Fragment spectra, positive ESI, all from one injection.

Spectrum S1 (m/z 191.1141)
68.0506 59
84.0558 13 C3H6N3+
86.0606 100 C4H8NO+
96.0438 14 C5H6NO+ (loss of CH9N3O2)
102.0669 23 C3H8N3O+ (loss of C3H7NO2)
111.0544 23
114.0551 22 C5H8NO2+ (loss of CH7N3O)
132.0650 32 C5H10NO3+ (loss of CH5N3)
146.0903 17
157.0611 15
Annotation: Ion C6H15N4O3+, likely [M+H]+ of C6H14N4O3; structure open. Class: Carboxylic acids and derivatives. Estimated probability 0.77. Eluted at 0.2 min.
Ranked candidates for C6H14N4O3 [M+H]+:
  0.22 gamma-Hydroxy-arginine, N=C(N)NCC(O)CC(N)C(=O)O
  0.78 something else

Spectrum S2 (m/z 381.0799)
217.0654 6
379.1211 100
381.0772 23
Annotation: The ion is C15H18NaO10+. A better scan would help confirm this. Some main peaks are unassigned, so the spectrum may be mixed. Eluted at 0.3 min.

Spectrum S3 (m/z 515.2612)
182.0564 38 C7H8N3O3+
183.0615 4
210.0527 94 C11H9NNaO2+
211.0553 12
269.1265 100 C14H18N2NaO2+
270.1284 18
Annotation: Tentative composition C28H36N4NaO4+. Estimated probability 0.53. Eluted at 1.3 min.

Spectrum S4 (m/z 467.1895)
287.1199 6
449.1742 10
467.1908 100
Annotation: The ion is C21H32NaO10+. A better scan would help confirm this. Eluted at 1.8 min.

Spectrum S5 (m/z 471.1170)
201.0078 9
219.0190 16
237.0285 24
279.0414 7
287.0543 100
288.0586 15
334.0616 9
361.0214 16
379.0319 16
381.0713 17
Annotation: Likely iron adduct ion: FeC16H31O12+. Estimated probability 0.71. Eluted at 3.4 min.

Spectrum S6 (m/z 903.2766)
129.0550 5 C6H9O3+
147.0652 5 C6H11O4+
287.0553 100 C15H11O6+
288.0589 16
433.1135 51 C21H21O10+
434.1171 12
595.1666 5 C27H31O15+
Annotation: [M+H]+ of C39H50O24; a weak lead is CC1OC(OCC2OC(OC3C(Oc4c(-c5ccc(O)cc5)oc5cc(OC6OC(C)C(O)C(O)C6O)cc(O)c5c4=O)OC(CO)C(O)C3O)C(O)C(O)C2O)C(O)C(O)C1O or something close to it. Estimated probability 0.53. Eluted at 3.4 min.
Ranked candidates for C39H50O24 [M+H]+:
  0.13 CC1OC(Oc2c(-c3ccc(O)cc3)oc3cc(OC4OC(C)C(O)C(O)C4OC4OC(CO)C(O)C(O)C4OC4OC(CO)C(O)C(O)C4O)cc(O)c3c2=O)C(O)C(O)C1O
  0.08 CC1OC(OCC2OC(OC3C(Oc4c(-c5ccc(O)cc5)oc5cc(OC6OC(C)C(O)C(O)C6O)cc(O)c5c4=O)OC(CO)C(O)C3O)C(O)C(O)C2O)C(O)C(O)C1O
  0.07 CC1OC(OC2C(O)C(C)OC(Oc3cc(O)c4c(=O)c(OC5OC(COC6OC(CO)C(O)C(O)C6O)C(O)C(O)C5O)c(-c5ccc(O)cc5)oc4c3)C2O)C(O)C(O)C1O
  0.04 CC1OC(Oc2cc(O)c3c(=O)c(OC4OC(C)C(OC5OC(CO)C(O)C(O)C5O)C(O)C4O)c(-c4ccc(O)cc4)oc3c2)C(O)C(O)C1OC1OC(CO)C(O)C(O)C1O
  0.68 something else

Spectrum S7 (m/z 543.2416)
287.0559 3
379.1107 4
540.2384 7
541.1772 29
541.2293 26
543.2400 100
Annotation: The ion is C24H40NaO12+. Another ion of the same compound would help confirm this. Eluted at 3.4 min.

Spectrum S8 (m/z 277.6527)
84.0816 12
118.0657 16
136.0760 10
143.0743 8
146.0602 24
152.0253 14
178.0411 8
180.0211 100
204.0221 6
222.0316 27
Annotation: No formula scored well. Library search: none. Eluted at 3.5 min.

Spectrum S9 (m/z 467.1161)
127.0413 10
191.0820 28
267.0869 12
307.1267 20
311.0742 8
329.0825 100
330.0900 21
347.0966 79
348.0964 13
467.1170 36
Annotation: Tentative composition C19H24NaO12+. A better scan would help confirm this. Eluted at 3.6 min.

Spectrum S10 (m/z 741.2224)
287.0554 100 C15H11O6+
288.0577 17
289.0613 4
433.1133 28 C21H21O10+
434.1183 5
Annotation: [M+H]+ of C33H40O19; a weak lead is CC1OC(Oc2c(-c3ccc(O)cc3)oc3cc(OC4OC(CO)C(O)C(O)C4OC4OC(C)C(O)C(O)C4O)cc(O)c3c2=O)C(O)C(O)C1O or something close to it. Class: Flavonoids. Estimated probability 0.53. Eluted at 3.7 min.
Ranked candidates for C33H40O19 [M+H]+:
  0.13 CC1OC(Oc2cc(O)c3c(=O)c(OC4OC(C)C(O)C(O)C4OC4OC(CO)C(O)C(O)C4O)c(-c4ccc(O)cc4)oc3c2)C(O)C(O)C1O
  0.13 CC1OC(Oc2cc(O)c3c(=O)c(OC4OC(C)C(OC5OC(CO)C(O)C(O)C5O)C(O)C4O)c(-c4ccc(O)cc4)oc3c2)C(O)C(O)C1O
  0.08 Kaempferol-3-Glucoside-2''-Rhamnoside-7-Rhamnoside, CC1OC(Oc2cc(O)c3c(=O)c(OC4OC(CO)C(O)C(O)C4OC4OC(C)C(O)C(O)C4O)c(-c4ccc(O)cc4)oc3c2)C(O)C(O)C1O
  0.08 CC1OC(Oc2c(-c3ccc(O)cc3)oc3cc(OC4OC(CO)C(O)C(O)C4OC4OC(C)C(O)C(O)C4O)cc(O)c3c2=O)C(O)C(O)C1O
  0.58 something else

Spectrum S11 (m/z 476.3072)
95.0861 56 C7H11+
123.0807 81 C8H11O+
135.1174 33 C10H15+
149.0957 65 C10H13O+
150.0990 17
161.1323 21 C12H17+
165.1265 19
189.1274 39 C13H17O+
207.1381 100 C13H19O2+
208.1422 22
Annotation: Tentatively decaethylene glycol, OCCOCCOCCOCCOCCOCCOCCOCCOCCOCCO (C20H42O11, [M+NH4]+). A better scan would help confirm this. Estimated probability 0.56. Eluted at 3.7 min.
Ranked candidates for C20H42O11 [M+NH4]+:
  0.56 decaethylene glycol, OCCOCCOCCOCCOCCOCCOCCOCCOCCOCCO
  0.44 something else

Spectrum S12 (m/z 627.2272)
403.0862 13 C14H20NaO12+
421.0959 8 C14H22NaO13+
541.2263 10 C24H38NaO12+ (loss of C3H2O3)
542.2307 5
583.2361 47 C26H40NaO13+ (loss of CO2)
584.2386 13
585.2525 9
624.0347 33
625.0381 6
627.2264 100 C27H40NaO15+ precursor
Annotation: Tentative composition C27H40NaO15+. Estimated probability 0.67. Eluted at 3.7 min.

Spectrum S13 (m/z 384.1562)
103.0535 12 C8H7+
118.0660 34 C8H8N+
119.0718 16
120.0805 19 C8H10N+
136.0766 8 C8H10NO+
146.0600 100 C9H8NO+
147.0608 6
175.0872 7 C10H11N2O+
219.0776 12 C11H11N2O3+
236.1052 11 C13H16O4+•
Annotation: Tentative composition C20H22N3O5+. Estimated probability 0.63. Eluted at 3.7 min.

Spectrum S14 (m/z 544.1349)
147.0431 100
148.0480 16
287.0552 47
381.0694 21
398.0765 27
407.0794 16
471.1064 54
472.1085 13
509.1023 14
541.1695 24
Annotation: Losses from the precursor: C6H10O4 to 398.0765. No formula scored well. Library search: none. Eluted at 3.8 min.

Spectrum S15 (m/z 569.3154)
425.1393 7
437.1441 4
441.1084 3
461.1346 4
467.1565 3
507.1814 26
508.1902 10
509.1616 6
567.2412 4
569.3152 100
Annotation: Tentative composition C24H50NaO13+. Another ion of the same compound would help confirm this. Eluted at 3.8 min.

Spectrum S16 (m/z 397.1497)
81.0343 8 C5H5O+
85.0285 14 C4H5O2+
91.0546 100 C7H7+
99.0449 35 C5H7O2+
103.0396 27 C4H7O3+
105.0696 11 C8H9+
109.0275 14
127.0388 60 C6H7O3+
187.0591 8
199.0793 6
Annotation: The ion is C19H25O9+. Estimated probability 0.99. Eluted at 3.9 min.
Ranked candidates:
  0.30 CC(O)(CC(=O)O)CC(=O)OCC1OC(OCc2ccccc2)C(O)C(O)C1O as [M+H-H2O]+
  0.12 CC(=O)OCC1OC(OCc2ccccc2)C(O)C(OC(C)=O)C1OC(C)=O as [M+H]+
  0.58 something else

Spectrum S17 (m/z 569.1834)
127.0384 5 C6H7O3+
145.0493 4 C6H9O4+
307.0995 2 C10H20NaO9+
425.1413 6 C18H26NaO10+
437.1444 3 C21H25O10+
507.1851 23 C23H32NaO11+ (loss of CH2O3)
508.1866 5
509.1648 5 C22H30NaO12+ (loss of C2H4O2)
567.2446 2
569.1837 100 C24H34NaO14+ precursor
Annotation: Ion C24H34NaO14+, likely [M+Na]+ of C24H34O14; structure open. Estimated probability 0.87. Eluted at 3.9 min.

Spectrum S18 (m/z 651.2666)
140.0708 38 C7H10NO2+
148.0756 45 C9H10NO+
287.1392 100 C16H19N2O3+
303.1347 53 C16H19N2O4+
448.1861 50 C25H26N3O5+
449.1946 42 C25H27N3O5+•
474.1673 22 C26H24N3O6+
475.1744 19
589.2677 34 C32H37N4O7+ (loss of CH2O3)
615.2463 23 C33H35N4O8+ (loss of 2 H2O)
Annotation: Ion C33H39N4O10+, likely [M+H]+ of C33H38N4O10; structure open. Class: Tetrapyrroles and derivatives. Estimated probability 0.89. Eluted at 3.9 min.

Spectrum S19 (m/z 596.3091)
114.0919 15 C6H12NO+
129.1021 23 C6H13N2O+
146.0605 35 C9H8NO+
287.1407 32
290.1465 21 C10H20N5O5+
310.1765 53 C15H24N3O4+
336.1545 30
410.2100 16 C25H30O5+•
455.2307 24 C24H31N4O5+
596.3097 100 C31H42N5O7+ precursor
Annotation: Ion C31H42N5O7+, likely [M+H]+ of C31H41N5O7; structure open. Class: Polypeptides. A better scan would help confirm this. Estimated probability 0.87. Eluted at 4.2 min.
Ranked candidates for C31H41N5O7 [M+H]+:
  0.17 CC(C)C(NC(=O)C(N)Cc1ccccc1)C(=O)NC(CO)C(=O)N1CCCC1C(=O)NC(Cc1ccccc1)C(=O)O (in silico)
  0.83 something else

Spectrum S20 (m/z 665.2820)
204.0648 20 C9H8N4O2+•
303.1332 32
313.1183 37 C17H17N2O4+
345.1448 21 C18H21N2O5+
474.1656 81 C26H24N3O6+
475.1728 74 C23H27N2O9+
476.1798 38 C23H28N2O9+•
615.2455 100 C33H35N4O8+ (loss of CH6O2)
616.2468 39
622.0282 36
Annotation: Tentative composition C34H41N4O10+. Estimated probability 0.56. Eluted at 4.3 min.

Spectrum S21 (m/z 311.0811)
92.0501 19 C6H6N+ (piece *c1ccc(N)cc1)
108.0448 36 C6H6NO+
154.0614 11 C6H8N3O2+ (piece *Nc1cc(OC)nc(OC)n1)
155.0690 8
156.0116 39 C6H6NO2S+ (piece *S(=O)(=O)c1ccc(N)cc1)
156.0769 100 C6H10N3O2+ (piece *Nc1cc(OC)nc(OC)n1)
173.0588 8
218.0232 8 C6H8N3O4S+ (piece *S(=O)(=O)Nc1cc(OC)nc(OC)n1)
245.1038 10 C12H13N4O2+ (loss of H2O2S)
311.0805 18 C12H15N4O4S+ precursor
Annotation: [M+H]+ of C12H14N4O4S, probably Sulfadimethoxine, COc1cc(NS(=O)(=O)c2ccc(N)cc2)nc(OC)n1. Class: Benzene and substituted derivatives. Estimated probability 0.79. Eluted at 4.4 min.
Ranked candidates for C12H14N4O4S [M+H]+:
  0.79 Sulfadimethoxine, COc1cc(NS(=O)(=O)c2ccc(N)cc2)nc(OC)n1
  0.09 sulphamoprine, COc1cc(OC)nc(NS(=O)(=O)c2ccc(N)cc2)n1
  0.05 Sulfadoxine, COc1ncnc(NS(=O)(=O)c2ccc(N)cc2)c1OC
  0.07 something else

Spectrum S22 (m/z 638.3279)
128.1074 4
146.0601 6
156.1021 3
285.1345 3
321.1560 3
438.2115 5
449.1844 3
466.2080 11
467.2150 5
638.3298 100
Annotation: Fragments with one fitting formula: 156.1021 C8H14NO2+, 128.1074 C7H14NO+. No formula scored well. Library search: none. Eluted at 4.4 min.

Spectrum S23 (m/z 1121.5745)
205.1585 19 C14H21O+
233.1914 15
409.3469 11 C29H45O+
421.3481 71 C30H45O+
422.3522 21
439.3580 100 C30H47O2+
440.3616 34
457.3691 36 C30H49O3+
458.3712 14
597.3778 11
Annotation: [M+H]+ of C54H88O24; a weak lead is CC1OC(OC2C(OC3C(OC4CCC5(C)C(CCC6(C)C5CC=C5C7CC(C)(C)C(O)C(OC8OC(CO)C(O)C(O)C8O)C7(C)CCC56C)C4(C)CO)OC(C(=O)O)C(O)C3O)OC(CO)C(O)C2O)C(O)C(O)C1O or something close to it. Class: Prenol lipids. Estimated probability 0.52. Eluted at 4.4 min.

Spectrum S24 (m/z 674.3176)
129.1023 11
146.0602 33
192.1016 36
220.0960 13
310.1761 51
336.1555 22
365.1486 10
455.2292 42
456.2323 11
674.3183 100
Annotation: Fragments with one fitting formula: 129.1023 C6H13N2O+. No formula scored well. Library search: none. Eluted at 4.9 min.

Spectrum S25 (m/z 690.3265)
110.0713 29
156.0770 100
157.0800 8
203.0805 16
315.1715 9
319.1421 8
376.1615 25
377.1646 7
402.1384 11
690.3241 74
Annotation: Fragments with one fitting formula: 156.0770 C6H10N3O2+, 110.0713 C5H8N3+. Often a marker: 110.0713 (histidine immonium); isomers are possible. No formula scored well. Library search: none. Eluted at 4.9 min.

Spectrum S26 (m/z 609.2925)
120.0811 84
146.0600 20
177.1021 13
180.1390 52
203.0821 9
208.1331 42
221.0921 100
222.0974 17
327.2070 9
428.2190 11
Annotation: Fragments with one fitting formula: 120.0811 C8H10N+. Often a marker: 120.0811 (phenylalanine immonium); isomers are possible. Candidate ion formulas, none certain: C32H41N4O8+ 0.09. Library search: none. Eluted at 5.0 min.

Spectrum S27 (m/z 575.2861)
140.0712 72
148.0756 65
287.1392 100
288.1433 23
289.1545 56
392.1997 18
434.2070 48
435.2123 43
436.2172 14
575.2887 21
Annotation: Fragments with one fitting formula: 148.0756 C9H10NO+, 140.0712 C7H10NO2+. No formula scored well. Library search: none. Eluted at 5.0 min.

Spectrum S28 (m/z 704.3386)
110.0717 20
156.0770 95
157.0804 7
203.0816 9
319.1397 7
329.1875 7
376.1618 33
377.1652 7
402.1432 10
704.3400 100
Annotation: Candidate ion formulas, none certain: C34H45F3N7O6+ 0.88; C35H50N3O12+ 0.10. If right, neutral C34H44F3N7O6, [M+H]+. Under C34H45F3N7O6+: fragments: 402.1432 C21H19F3N3O2+, 203.0816 C11H11N2O2+, 156.0770 C6H10N3O2+. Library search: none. Eluted at 5.2 min.

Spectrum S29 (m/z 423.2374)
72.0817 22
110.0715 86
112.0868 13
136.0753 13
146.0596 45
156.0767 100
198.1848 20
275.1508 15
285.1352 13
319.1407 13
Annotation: Fragments with one fitting formula: 156.0767 C6H10N3O2+, 112.0868 C5H10N3+, 110.0715 C5H8N3+. Often a marker: 110.0715 (histidine immonium); isomers are possible. No formula scored well. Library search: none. Eluted at 5.3 min.

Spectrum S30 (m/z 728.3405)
110.0714 28 C5H8N3+
156.0769 100 C6H10N3O2+
157.0795 8
203.0816 9 C11H11N2O2+
319.1399 8
353.1863 7 C21H25N2O3+
376.1621 32 C17H22N5O5+
402.1412 11 C18H20N5O6+
521.2144 6 C26H29N6O6+
728.3403 65 C38H46N7O8+ precursor
Annotation: Tentative composition C38H46N7O8+. Estimated probability 0.54. Eluted at 5.3 min.

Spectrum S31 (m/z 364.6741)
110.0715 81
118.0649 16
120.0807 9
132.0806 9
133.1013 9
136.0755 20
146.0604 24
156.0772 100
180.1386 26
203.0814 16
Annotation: Fragments with one fitting formula: 156.0772 C6H10N3O2+, 136.0755 C8H10NO+, 133.1013 C10H13+, 132.0806 C9H10N+, 120.0807 C8H10N+, 118.0649 C8H8N+, 110.0715 C5H8N3+. Often a marker: 136.0755 (tyrosine immonium), 110.0715 (histidine immonium); isomers are possible. No formula scored well. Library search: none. Eluted at 5.3 min.

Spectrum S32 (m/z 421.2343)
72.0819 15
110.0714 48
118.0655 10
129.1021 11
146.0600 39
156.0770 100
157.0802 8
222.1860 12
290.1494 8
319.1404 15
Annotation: Fragments with one fitting formula: 156.0770 C6H10N3O2+, 129.1021 C6H13N2O+, 118.0655 C8H8N+, 110.0714 C5H8N3+. Often a marker: 110.0714 (histidine immonium); isomers are possible. No formula scored well. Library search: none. Eluted at 5.3 min.

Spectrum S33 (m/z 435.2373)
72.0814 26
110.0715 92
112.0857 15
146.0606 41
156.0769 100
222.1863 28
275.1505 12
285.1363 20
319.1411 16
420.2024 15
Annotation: Fragments with one fitting formula: 156.0769 C6H10N3O2+, 110.0715 C5H8N3+, 72.0814 C4H10N+. Often a marker: 110.0715 (histidine immonium); isomers are possible. No formula scored well. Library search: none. Eluted at 5.3 min.

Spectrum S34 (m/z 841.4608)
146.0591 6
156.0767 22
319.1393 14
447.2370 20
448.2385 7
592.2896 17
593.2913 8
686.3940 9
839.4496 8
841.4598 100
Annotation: Fragments with one fitting formula: 156.0767 C6H10N3O2+. No formula scored well. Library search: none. Eluted at 5.3 min.

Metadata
Source given for the study: food metagenome
Acquired on: maXis
Setting: solid material, frozen
Method: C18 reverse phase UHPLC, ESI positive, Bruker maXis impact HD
Extract: ethanol-water (19:1)
Material: Lentils_dry_cooked_NS_as_to_fat_added_in_cooking
Food category: food_source_plant
Dataset: GFOP - Food - Beverage - Data set 1
Keywords: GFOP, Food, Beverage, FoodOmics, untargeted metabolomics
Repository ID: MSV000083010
